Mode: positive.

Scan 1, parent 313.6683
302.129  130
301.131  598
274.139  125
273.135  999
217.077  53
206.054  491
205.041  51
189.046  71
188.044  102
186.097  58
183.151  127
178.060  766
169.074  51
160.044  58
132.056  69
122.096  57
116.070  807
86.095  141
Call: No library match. Formula: undetermined. RT 190 s.

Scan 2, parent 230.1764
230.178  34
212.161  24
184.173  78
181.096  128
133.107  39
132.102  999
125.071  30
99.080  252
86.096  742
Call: Likely formula C12H23NO3 ([M+H]+, ion C12H24NO3+). Class: Carboxylic acids and derivatives. A better scan would help confirm this. (p = 0.92). RT 194 s.
Peak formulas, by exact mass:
- 86.096: C5H12N+ loss of C7H12O3
- 99.080: C6H11O+ loss of C6H13NO2
- 132.102: C6H14NO2+ loss of C6H10O

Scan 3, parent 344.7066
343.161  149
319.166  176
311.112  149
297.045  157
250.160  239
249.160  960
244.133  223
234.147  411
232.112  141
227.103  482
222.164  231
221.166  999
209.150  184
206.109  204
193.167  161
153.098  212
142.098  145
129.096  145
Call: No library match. Formula: undetermined. RT 194 s.

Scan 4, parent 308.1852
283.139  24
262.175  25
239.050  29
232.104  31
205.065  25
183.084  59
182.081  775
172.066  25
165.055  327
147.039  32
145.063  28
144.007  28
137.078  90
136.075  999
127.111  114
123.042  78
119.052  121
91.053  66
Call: Tentatively Tyr-C8:0, CCCCCCCC(=O)NC(Cc1ccc(O)cc1)C(=O)O (C17H25NO4, [M+H]+). Class: Carboxylic acids and derivatives. (p = 0.69). RT 196 s.
Peak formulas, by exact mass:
- 91.053: C7H7+
- 127.111: C8H15O+ loss of C9H11NO3
- 136.075: C8H10NO+ loss of C9H16O3
- 165.055: C9H9O3+ loss of C8H17NO
- 182.081: C9H12NO3+ loss of C8H14O
Possible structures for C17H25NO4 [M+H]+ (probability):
- Tyr-C8:0, CCCCCCCC(=O)NC(Cc1ccc(O)cc1)C(=O)O (69%)
- something else (31%)

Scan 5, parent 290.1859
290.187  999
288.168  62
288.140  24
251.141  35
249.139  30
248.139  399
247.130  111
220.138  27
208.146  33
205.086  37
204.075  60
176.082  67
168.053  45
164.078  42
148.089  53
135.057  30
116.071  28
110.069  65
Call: Likely formula C16H23N3O2 ([M+H]+, ion C16H24N3O2+). (p = 0.70). RT 197 s.
Peak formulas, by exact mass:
- 116.071: C5H10NO2+ loss of C11H14N2
- 148.089: C10H12O+•
- 176.082: C9H10N3O+ loss of C7H14O
- 204.075: C10H10N3O2+ loss of C6H14
- 247.130: C13H17N3O2+•
- 248.139: C13H18N3O2+ loss of C3H6
- 290.187: C16H24N3O2+ (precursor)

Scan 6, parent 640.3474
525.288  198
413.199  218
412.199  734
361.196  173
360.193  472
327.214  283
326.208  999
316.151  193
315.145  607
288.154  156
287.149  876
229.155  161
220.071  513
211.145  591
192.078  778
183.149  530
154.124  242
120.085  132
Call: Likely formula C32H45N7O7 ([M+H]+, ion C32H46N7O7+). Class: Carboxylic acids and derivatives. (p = 0.79). RT 199 s.
Peak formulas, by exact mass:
- 183.149: C10H19N2O+
- 211.145: C11H19N2O2+
- 220.071: C10H10N3O3+
- 229.155: C11H21N2O3+
- 412.199: C21H26N5O4+
- 525.288: C23H39N7O7+•

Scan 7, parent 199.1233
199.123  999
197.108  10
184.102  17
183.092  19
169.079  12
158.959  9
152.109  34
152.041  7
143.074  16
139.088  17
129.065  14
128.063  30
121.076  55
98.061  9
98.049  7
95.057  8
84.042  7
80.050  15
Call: Likely formula C13H14N2 ([M+H]+, ion C13H15N2+). RT 200 s.

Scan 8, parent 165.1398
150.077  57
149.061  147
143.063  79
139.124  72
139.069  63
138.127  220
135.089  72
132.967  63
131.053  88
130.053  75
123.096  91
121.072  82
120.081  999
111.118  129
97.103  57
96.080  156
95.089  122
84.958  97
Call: Likely formula C10H16N2 ([M+H]+, ion C10H17N2+). A better scan would help confirm this. (p = 0.86). RT 201 s.
Peak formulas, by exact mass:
- 96.080: C6H10N+ loss of C4H7N
- 120.081: C8H10N+ loss of C2H7N
- 138.127: C9H16N+ loss of HCN
Possible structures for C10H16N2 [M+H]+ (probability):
- 4-[1-(dimethylamino)ethyl]aniline, CC(c1ccc(N)cc1)N(C)C (14%)
- something else (86%)

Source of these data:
Species named by the depositors: Escherichia coli
Mass spectrometer: maXis 4G
Study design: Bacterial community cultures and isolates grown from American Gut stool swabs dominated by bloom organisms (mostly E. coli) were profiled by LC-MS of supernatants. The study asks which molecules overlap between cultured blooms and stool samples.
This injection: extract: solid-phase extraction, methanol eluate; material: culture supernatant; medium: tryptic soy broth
Dataset: AMG Bloom Attack
